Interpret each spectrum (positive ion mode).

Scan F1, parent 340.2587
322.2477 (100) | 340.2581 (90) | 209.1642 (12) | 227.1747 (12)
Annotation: [M+H]+ of C18H33N3O3, probably O=C1CCCCCNC(=O)CCCCCNC(=O)CCCCCN1. Likely class: Lactams. Confidence 0.74. RT 200 s.
Possible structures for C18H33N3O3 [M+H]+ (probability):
74% O=C1CCCCCNC(=O)CCCCCNC(=O)CCCCCN1
26% something else
Fragment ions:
340.2581 C18H34N3O3+ precursor
322.2477 C18H32N3O2+ loss of H2O
227.1747 C12H23N2O2+
209.1642 C12H21N2O+

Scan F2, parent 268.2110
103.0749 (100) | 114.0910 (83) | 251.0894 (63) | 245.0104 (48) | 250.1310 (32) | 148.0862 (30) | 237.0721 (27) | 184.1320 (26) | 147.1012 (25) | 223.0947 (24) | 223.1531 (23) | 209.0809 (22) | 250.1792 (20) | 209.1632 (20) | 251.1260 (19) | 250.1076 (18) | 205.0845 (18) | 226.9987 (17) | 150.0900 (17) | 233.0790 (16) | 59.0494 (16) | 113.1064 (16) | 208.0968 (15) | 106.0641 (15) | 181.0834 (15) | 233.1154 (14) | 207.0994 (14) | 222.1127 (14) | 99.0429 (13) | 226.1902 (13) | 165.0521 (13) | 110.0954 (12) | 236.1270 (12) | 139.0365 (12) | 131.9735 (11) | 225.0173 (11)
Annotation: Neutral losses: C2H7N to 223.1531. Fragments with one fitting formula: 59.0494 C3H7O+. Formula: undetermined. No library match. RT 207 s.

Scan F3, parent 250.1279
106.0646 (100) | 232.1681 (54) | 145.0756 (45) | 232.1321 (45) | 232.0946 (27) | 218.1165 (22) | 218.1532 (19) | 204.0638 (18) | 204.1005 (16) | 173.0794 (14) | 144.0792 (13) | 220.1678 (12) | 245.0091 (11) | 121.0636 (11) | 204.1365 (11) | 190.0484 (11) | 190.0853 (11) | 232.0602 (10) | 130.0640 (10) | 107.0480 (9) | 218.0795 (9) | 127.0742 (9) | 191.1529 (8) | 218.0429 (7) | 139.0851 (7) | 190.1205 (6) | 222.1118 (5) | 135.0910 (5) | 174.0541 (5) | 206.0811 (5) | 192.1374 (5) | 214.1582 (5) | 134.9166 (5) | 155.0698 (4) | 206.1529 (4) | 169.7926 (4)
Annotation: Fragments with one fitting formula: 145.0756 C9H9N2+. Formula: undetermined. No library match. RT 210 s.

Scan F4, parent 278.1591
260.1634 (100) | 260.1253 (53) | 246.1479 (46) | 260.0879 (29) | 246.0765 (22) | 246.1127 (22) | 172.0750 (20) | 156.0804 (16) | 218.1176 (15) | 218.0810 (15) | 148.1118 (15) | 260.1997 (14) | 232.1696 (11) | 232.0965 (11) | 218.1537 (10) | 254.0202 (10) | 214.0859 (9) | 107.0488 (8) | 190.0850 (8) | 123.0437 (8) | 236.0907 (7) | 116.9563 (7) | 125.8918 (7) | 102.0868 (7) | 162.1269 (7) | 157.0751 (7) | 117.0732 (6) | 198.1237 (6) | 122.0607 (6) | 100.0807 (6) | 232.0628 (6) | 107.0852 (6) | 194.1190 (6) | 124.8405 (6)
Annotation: Best ion formula, uncertain: C12H24NO6+. This ion alone may not settle the call. RT 212 s.

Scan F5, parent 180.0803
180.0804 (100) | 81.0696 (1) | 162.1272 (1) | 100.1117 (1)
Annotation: Composition C13H10N+; not identified further. RT 219 s.

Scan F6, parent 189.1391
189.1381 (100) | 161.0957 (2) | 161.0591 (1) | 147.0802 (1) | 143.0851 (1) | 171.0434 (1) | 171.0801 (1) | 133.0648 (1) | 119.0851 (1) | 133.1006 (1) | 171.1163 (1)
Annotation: Fragments with one fitting formula: 143.0851 C11H11+, 133.1006 C10H13+, 119.0851 C9H11+. Formula: undetermined. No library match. RT 234 s.

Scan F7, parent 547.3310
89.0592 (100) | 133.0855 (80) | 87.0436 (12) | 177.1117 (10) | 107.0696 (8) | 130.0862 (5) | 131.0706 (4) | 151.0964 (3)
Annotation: [M+H]+ of C24H50O13, probably dodecaethylene glycol, OCCOCCOCCOCCOCCOCCOCCOCCOCCOCCOCCOCCO. Confidence 0.83. RT 242 s.
Possible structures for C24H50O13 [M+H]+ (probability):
83% dodecaethylene glycol, OCCOCCOCCOCCOCCOCCOCCOCCOCCOCCOCCOCCO
17% something else
Fragment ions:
177.1117 C8H17O4+
133.0855 C6H13O3+
107.0696 C4H11O3+
89.0592 C4H9O2+
87.0436 C4H7O2+

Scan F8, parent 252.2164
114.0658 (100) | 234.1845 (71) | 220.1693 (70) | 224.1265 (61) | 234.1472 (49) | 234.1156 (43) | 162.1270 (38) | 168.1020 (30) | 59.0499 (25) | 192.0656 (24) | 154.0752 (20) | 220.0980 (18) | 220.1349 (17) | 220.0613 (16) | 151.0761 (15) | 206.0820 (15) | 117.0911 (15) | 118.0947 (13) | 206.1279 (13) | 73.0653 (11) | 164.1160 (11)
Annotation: Best ion formula, uncertain: C12H30NO4+. A better scan would help confirm this. RT 248 s.

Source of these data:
Source given for the study: environmental samples
Acquired on: LTQ Orbitrap Elite
Material: aerosol
Method: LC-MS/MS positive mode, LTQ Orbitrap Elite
Latitude and longitude as deposited: 32.58 N, 117.13 W
Setting: coastal air
Site: Imperial Beach
Project: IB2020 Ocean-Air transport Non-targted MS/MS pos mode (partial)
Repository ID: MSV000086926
